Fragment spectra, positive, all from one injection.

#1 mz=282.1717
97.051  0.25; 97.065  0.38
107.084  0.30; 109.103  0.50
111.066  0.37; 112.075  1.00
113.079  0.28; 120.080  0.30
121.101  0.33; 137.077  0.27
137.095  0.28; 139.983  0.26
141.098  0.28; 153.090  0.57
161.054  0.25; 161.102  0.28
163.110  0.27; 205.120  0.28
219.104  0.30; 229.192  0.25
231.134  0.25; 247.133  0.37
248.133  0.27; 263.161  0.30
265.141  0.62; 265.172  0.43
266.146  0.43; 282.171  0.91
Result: The ion is C15H24NO4+. This scan alone may not settle the call. It comes off at 210 s.

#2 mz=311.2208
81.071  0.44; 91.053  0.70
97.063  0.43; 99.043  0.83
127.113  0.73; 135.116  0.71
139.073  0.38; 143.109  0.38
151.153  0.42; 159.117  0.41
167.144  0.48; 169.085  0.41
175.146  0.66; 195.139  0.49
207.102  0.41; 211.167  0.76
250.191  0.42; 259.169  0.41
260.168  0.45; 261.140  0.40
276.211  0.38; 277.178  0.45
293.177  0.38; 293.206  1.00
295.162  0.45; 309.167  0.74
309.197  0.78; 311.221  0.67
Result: Best ion formula, uncertain: C18H31O4+. This scan alone may not settle the call. Much of the strong signal is not assigned to this ion. It comes off at 210 s.

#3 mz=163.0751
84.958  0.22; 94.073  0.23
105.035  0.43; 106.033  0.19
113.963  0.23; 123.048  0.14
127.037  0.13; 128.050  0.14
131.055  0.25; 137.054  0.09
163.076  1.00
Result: Best ion formula, uncertain: C10H11O2+. It comes off at 212 s.

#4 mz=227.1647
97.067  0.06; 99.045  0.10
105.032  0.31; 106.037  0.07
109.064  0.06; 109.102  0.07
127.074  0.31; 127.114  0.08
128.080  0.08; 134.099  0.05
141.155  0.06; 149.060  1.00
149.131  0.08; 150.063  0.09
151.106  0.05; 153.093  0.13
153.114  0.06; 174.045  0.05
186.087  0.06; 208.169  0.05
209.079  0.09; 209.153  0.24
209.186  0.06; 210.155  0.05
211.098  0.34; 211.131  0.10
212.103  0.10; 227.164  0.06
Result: Best ion formula, uncertain: C13H23O3+. This scan alone may not settle the call. Much of the strong signal is not assigned to this ion. It comes off at 213 s.

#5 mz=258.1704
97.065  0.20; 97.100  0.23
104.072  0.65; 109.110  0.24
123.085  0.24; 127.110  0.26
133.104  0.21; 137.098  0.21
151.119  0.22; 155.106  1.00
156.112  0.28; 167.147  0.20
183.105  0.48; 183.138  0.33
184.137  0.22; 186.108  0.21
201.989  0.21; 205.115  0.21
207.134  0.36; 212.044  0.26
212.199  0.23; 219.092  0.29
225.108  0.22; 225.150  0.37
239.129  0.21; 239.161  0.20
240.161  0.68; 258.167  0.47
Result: Best ion formula, uncertain: C13H24NO4+. Much of the strong signal is not assigned to this ion. It comes off at 213 s.

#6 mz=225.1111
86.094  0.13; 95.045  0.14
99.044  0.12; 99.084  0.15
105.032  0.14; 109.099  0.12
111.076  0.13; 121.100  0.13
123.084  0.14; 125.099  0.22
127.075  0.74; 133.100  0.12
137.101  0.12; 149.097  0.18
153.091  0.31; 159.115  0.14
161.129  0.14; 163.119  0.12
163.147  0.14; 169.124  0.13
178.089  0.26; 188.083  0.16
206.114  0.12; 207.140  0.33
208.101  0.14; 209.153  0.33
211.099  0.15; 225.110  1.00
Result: Best ion formula, uncertain: C12H17O4+. This scan alone may not settle the call. Much of the strong signal is not assigned to this ion. It comes off at 215 s.

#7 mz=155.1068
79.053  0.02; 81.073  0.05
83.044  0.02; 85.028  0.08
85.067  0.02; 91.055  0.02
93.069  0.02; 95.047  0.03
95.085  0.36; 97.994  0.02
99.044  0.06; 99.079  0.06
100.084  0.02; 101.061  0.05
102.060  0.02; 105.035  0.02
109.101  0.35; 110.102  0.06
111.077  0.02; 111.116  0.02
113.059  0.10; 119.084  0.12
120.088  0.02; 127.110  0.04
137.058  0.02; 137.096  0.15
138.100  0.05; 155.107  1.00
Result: C9H15O2+; most likely C9H14O2 as [M+H]+. No structure assigned. Estimated probability 0.89. It comes off at 216 s.
Assigned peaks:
79.053: C6H7+ loss of C3H8O2
85.028: C4H5O2+ loss of C5H10
91.055: C7H7+ loss of C2H8O2
93.069: C7H9+ loss of C2H6O2
95.085: C7H11+ loss of C2H4O2
99.044: C5H7O2+ loss of C4H8
109.101: C8H13+ loss of CH2O2
113.059: C6H9O2+ loss of C3H6
119.084: C9H11+ loss of 2 H2O
137.096: C9H13O+ loss of H2O
155.107: precursor
Ranked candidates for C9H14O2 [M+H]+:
5-pent-1-enyloxolan-2-one, CCCC=CC1CCC(=O)O1 0.14
5-(3-methylbut-1-enyl)oxolan-2-one, CC(C)C=CC1CCC(=O)O1 0.04
none of these 0.82

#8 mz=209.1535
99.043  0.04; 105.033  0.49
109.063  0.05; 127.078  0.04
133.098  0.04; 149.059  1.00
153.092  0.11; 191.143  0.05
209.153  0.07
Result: Best ion formula, uncertain: C13H21O2+. Much of the strong signal is not assigned to this ion. It comes off at 216 s.

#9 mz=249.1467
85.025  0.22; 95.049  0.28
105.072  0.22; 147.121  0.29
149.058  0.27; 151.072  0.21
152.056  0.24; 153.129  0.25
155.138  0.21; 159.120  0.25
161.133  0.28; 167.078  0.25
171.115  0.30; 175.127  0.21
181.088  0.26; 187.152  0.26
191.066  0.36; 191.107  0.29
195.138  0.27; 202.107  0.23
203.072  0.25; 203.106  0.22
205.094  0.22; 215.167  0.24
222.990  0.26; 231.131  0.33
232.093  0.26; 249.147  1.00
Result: Best ion formula, uncertain: C13H22NaO3+. This scan alone may not settle the call. Much of the strong signal is not assigned to this ion. It comes off at 217 s.

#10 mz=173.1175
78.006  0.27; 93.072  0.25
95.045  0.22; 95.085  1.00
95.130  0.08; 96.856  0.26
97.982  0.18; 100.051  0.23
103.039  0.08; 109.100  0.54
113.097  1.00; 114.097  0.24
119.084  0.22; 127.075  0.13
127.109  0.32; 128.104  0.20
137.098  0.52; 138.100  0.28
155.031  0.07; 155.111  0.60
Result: The ion is C9H17O3+. This scan alone may not settle the call. It comes off at 218 s.

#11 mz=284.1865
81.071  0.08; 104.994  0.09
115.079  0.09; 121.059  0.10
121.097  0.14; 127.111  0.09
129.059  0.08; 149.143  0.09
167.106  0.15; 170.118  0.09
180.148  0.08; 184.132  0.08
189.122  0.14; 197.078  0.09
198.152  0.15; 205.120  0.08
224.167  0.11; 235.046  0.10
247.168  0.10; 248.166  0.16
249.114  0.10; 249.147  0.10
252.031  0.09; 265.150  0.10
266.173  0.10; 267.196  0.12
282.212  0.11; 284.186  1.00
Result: The ion is C15H26NO4+. It comes off at 219 s.

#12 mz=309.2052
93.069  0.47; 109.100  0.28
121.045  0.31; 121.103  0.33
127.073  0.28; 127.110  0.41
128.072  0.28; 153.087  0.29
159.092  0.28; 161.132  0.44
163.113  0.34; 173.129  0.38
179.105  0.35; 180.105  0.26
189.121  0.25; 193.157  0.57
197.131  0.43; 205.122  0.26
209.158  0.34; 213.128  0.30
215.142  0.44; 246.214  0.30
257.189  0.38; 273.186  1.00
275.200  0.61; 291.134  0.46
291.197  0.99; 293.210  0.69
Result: Best ion formula, uncertain: C18H29O4+. This scan alone may not settle the call. It comes off at 220 s.

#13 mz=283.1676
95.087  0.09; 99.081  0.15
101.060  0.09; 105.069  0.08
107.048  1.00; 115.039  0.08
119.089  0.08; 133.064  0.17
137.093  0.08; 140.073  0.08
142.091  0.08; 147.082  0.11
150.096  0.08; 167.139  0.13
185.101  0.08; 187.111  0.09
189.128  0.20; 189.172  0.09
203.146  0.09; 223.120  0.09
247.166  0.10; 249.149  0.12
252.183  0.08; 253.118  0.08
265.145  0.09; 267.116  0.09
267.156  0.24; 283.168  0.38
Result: By mass alone: 105.069 C8H9+, 99.081 C6H11O+. Formula candidates: C12H28O5P+ (score 0.13, explains 33%). It comes off at 222 s.

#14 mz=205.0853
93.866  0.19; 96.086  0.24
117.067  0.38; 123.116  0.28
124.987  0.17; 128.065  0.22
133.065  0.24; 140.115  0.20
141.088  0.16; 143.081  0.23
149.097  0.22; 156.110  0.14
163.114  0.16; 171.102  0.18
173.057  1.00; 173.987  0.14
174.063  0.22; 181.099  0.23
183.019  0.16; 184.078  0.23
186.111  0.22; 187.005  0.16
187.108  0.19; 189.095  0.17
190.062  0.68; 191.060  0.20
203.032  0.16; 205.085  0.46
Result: Best ion formula, uncertain: C12H13O3+. This scan alone may not settle the call. Much of the strong signal is not assigned to this ion. It comes off at 223 s.

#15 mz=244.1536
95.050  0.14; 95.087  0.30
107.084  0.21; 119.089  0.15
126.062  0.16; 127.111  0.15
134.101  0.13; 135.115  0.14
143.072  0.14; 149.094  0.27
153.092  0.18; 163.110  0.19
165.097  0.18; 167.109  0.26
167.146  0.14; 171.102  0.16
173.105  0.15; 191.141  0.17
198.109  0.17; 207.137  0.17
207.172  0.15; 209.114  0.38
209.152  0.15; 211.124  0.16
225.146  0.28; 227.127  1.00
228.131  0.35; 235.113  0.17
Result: Best ion formula, uncertain: C12H22NO4+. Much of the strong signal is not assigned to this ion. It comes off at 226 s.

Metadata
Organism: Homo sapiens
MS platform: maXis
Preparation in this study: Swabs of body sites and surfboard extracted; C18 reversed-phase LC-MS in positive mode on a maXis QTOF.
Material: skin swab: Eye
Method: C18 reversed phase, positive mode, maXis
Project: Surferbiome Ireland
Tags: surfer, american gut
